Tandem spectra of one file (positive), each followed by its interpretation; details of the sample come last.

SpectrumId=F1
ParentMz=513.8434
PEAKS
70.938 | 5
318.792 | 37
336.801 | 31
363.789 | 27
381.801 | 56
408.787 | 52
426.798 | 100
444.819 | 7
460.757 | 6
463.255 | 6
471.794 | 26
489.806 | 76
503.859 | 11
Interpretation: Likely inorganic or metal-containing ion. Retention time: 1073 s.

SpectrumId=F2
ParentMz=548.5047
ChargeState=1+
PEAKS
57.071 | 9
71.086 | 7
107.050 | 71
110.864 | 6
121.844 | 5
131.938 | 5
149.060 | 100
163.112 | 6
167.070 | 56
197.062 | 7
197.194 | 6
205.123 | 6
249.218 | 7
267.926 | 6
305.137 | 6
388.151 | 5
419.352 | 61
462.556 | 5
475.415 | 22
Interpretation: Likely Irganox 1076, CCCCCCCCCCCCCCCCCCOC(=O)CCc1cc(C(C)(C)C)c(O)c(C(C)(C)C)c1 or a close isomer (C35H62O3, [M+NH4]+). Likely class: Fatty Acyls. Retention time: 1076 s.
Assigned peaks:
205.123: C13H17O2+
167.070: C9H11O3+
163.112: C11H15O+
149.060: C9H9O2+
107.050: C7H7O+
71.086: C5H11+
57.071: C4H9+
Possible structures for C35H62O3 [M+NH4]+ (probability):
Irganox 1076, CCCCCCCCCCCCCCCCCCOC(=O)CCc1cc(C(C)(C)C)c(O)c(C(C)(C)C)c1 72%
octadecyl 3-(2,3-ditert-butyl-4-hydroxyphenyl)propanoate, CCCCCCCCCCCCCCCCCCOC(=O)CCc1ccc(O)c(C(C)(C)C)c1C(C)(C)C 5%
not listed 23%

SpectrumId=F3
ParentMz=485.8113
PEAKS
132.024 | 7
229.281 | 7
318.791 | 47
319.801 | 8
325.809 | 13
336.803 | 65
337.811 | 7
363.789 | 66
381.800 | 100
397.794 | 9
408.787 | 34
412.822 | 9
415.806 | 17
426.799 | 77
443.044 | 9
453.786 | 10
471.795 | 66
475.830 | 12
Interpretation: Likely inorganic or metal-containing ion. Retention time: 1077 s.

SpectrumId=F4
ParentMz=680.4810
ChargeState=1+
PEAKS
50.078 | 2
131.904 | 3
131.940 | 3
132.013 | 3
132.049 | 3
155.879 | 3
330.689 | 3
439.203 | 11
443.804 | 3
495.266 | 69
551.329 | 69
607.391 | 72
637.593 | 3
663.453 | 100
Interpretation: The ion is C42H67NO4P+. Retention time: 1078 s.

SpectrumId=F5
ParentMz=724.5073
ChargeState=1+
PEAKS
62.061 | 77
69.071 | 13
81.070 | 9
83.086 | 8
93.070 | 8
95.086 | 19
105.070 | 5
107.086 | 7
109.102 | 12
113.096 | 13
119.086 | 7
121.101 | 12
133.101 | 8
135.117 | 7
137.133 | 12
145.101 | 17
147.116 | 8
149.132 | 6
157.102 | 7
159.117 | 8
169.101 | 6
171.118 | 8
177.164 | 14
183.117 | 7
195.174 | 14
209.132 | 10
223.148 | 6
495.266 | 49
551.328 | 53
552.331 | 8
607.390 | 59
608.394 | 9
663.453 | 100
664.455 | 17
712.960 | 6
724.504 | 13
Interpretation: Fragments with one fitting formula: 171.118 C13H15+, 157.102 C12H13+, 145.101 C11H13+, 137.133 C10H17+, 135.117 C10H15+, 133.101 C10H13+, 121.101 C9H13+, 119.086 C9H11+, 113.096 C7H13O+, 109.102 C8H13+, 107.086 C8H11+, 105.070 C8H9+, 95.086 C7H11+, 93.070 C7H9+, 83.086 C6H11+, 81.070 C6H9+, 69.071 C5H9+. Retention time: 1078 s.

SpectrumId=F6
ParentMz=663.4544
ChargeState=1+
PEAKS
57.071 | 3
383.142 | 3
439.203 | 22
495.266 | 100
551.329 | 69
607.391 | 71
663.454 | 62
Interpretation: The ion is C42H64O4P+. Retention time: 1080 s.

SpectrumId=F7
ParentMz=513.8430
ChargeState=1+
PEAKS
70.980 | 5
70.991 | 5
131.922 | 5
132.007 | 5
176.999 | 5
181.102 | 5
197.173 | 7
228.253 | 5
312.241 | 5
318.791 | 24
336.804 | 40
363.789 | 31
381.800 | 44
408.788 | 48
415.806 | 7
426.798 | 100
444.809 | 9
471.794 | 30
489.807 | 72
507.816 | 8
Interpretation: Likely inorganic or metal-containing ion. Retention time: 1081 s.

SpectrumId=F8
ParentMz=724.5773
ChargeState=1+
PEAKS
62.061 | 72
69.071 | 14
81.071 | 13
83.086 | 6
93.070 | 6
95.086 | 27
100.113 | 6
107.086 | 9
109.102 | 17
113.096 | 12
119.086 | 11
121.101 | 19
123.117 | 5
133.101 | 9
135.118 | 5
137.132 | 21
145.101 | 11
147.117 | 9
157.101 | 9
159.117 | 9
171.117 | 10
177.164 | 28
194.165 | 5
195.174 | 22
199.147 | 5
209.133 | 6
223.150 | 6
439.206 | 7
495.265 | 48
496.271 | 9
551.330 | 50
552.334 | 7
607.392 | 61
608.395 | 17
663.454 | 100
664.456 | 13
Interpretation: Fragments with one fitting formula: 145.101 C11H13+, 135.118 C10H15+, 133.101 C10H13+, 123.117 C9H15+, 121.101 C9H13+, 119.086 C9H11+, 113.096 C7H13O+, 109.102 C8H13+, 107.086 C8H11+, 100.113 C6H14N+, 95.086 C7H11+, 93.070 C7H9+, 83.086 C6H11+, 81.071 C6H9+, 69.071 C5H9+. Retention time: 1082 s.

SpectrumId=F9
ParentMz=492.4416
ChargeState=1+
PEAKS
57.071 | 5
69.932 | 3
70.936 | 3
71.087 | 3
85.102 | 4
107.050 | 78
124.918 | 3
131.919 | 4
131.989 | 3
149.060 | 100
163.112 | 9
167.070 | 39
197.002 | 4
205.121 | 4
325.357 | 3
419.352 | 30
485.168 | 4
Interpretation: Tentatively octadecyl 3-(3-tert-butyl-4-hydroxyphenyl)propanoate, CCCCCCCCCCCCCCCCCCOC(=O)CCc1ccc(O)c(C(C)(C)C)c1 or a related isomer (C31H54O3, [M+NH4]+). Likely class: Fatty Acyls. Retention time: 1083 s.
Assigned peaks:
167.070: C9H11O3+
163.112: C11H15O+
149.060: C9H9O2+
107.050: C7H7O+
85.102: C6H13+
57.071: C4H9+
Possible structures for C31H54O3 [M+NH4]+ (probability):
octadecyl 3-(3-tert-butyl-4-hydroxyphenyl)propanoate, CCCCCCCCCCCCCCCCCCOC(=O)CCc1ccc(O)c(C(C)(C)C)c1 41%
tetradecyl 3-(3,5-ditert-butyl-4-hydroxyphenyl)propanoate, CCCCCCCCCCCCCCOC(=O)CCc1cc(C(C)(C)C)c(O)c(C(C)(C)C)c1 4%
not listed 55%

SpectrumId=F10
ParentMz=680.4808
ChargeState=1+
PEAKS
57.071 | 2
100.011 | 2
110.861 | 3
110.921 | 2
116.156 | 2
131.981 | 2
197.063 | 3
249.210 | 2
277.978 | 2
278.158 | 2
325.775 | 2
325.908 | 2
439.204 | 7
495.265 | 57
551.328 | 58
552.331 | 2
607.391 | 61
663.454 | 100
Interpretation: The ion is C42H67NO4P+. Retention time: 1085 s.

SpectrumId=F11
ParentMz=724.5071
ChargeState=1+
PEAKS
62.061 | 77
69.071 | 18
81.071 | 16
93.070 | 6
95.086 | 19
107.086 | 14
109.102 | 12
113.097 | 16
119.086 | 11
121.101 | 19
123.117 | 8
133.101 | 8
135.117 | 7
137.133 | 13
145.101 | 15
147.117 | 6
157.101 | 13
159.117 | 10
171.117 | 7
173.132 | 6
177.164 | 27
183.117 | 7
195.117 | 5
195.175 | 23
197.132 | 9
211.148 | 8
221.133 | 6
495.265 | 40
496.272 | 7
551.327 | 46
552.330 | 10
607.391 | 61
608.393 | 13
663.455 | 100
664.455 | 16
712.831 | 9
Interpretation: Fragments with one fitting formula: 159.117 C12H15+, 157.101 C12H13+, 145.101 C11H13+, 137.133 C10H17+, 133.101 C10H13+, 123.117 C9H15+, 121.101 C9H13+, 119.086 C9H11+, 113.097 C7H13O+, 109.102 C8H13+, 107.086 C8H11+, 95.086 C7H11+, 93.070 C7H9+, 81.071 C6H9+, 69.071 C5H9+. Retention time: 1086 s.

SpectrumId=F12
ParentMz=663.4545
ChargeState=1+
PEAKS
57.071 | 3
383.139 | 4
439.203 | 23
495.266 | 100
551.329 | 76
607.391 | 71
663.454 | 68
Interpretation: The ion is C42H64O4P+. Retention time: 1087 s.

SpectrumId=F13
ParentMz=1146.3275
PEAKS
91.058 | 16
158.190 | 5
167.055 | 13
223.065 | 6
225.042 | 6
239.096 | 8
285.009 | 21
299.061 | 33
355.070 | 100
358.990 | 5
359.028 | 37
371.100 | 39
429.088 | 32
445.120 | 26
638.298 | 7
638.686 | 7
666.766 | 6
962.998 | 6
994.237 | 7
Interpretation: Likely siloxane background ion. Retention time: 1089 s.

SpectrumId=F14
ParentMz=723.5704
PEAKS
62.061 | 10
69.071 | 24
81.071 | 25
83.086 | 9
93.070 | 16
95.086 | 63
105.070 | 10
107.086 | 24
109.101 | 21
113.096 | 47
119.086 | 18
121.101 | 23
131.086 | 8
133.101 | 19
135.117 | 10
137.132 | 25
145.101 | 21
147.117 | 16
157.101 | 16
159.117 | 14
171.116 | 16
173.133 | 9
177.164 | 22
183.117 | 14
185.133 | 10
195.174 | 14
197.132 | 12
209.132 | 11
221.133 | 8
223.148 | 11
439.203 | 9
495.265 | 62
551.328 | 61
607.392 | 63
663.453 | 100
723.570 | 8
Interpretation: Fragments with one fitting formula: 173.133 C13H17+, 157.101 C12H13+, 147.117 C11H15+, 135.117 C10H15+, 131.086 C10H11+, 121.101 C9H13+, 119.086 C9H11+, 113.096 C7H13O+, 109.101 C8H13+, 107.086 C8H11+, 105.070 C8H9+, 95.086 C7H11+, 93.070 C7H9+, 83.086 C6H11+, 81.071 C6H9+, 69.071 C5H9+. Retention time: 1090 s.

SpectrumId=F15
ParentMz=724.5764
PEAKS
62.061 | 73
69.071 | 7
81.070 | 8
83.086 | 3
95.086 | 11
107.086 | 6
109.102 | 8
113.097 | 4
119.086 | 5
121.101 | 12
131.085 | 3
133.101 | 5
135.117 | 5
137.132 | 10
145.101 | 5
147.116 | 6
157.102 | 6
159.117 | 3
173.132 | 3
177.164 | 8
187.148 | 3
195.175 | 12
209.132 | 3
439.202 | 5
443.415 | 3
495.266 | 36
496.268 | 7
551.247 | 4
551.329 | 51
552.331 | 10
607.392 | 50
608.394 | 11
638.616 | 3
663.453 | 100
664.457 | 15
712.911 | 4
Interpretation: Fragments with one fitting formula: 157.102 C12H13+, 145.101 C11H13+, 121.101 C9H13+, 119.086 C9H11+, 109.102 C8H13+, 107.086 C8H11+, 95.086 C7H11+, 81.070 C6H9+, 69.071 C5H9+. Retention time: 1090 s.

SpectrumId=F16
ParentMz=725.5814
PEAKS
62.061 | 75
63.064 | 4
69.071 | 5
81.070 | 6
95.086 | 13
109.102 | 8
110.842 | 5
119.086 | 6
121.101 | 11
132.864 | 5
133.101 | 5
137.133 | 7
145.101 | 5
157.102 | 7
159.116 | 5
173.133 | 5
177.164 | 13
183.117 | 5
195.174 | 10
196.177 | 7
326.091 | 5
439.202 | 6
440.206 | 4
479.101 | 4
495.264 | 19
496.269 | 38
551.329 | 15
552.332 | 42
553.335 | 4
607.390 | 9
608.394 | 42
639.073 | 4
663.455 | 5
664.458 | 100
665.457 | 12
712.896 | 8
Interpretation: Fragments with one fitting formula: 157.102 C12H13+, 137.133 C10H17+, 121.101 C9H13+, 119.086 C9H11+, 109.102 C8H13+, 95.086 C7H11+, 81.070 C6H9+, 69.071 C5H9+. Retention time: 1091 s.

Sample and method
Source: Natronolimnobius baerhuensis
MS platform: Q Exactive
Sample metadata: material: archaeal cells, intact polar lipids; strain: JCM 12253
Data set: Lipidome of archaea From Hypersaline Lakes1
Accession: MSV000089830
